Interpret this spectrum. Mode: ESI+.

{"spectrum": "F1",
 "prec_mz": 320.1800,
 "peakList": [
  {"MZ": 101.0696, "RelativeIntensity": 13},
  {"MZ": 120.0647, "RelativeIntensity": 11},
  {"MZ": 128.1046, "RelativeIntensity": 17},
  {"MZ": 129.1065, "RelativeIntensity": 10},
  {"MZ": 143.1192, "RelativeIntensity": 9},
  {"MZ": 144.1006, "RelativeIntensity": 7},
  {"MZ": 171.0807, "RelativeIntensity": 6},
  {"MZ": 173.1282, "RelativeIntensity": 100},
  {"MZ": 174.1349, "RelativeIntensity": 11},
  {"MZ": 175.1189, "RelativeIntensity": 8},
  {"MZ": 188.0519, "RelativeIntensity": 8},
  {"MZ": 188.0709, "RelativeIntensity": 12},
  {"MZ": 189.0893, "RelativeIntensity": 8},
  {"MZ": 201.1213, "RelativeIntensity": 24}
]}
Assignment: By mass alone: 120.0647 C4H10NO3+, 101.0696 C4H9N2O+. Tentative formulas, best first: C13H26N3O6+ (score 0.10, explains 70%). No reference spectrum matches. Retention 28 s.

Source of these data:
Source given for the study: animalia
Instrument: maXis
Preparation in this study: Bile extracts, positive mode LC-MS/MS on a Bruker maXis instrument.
Run details: material: bile; method: positive mode LC-MS/MS, maXis
Project: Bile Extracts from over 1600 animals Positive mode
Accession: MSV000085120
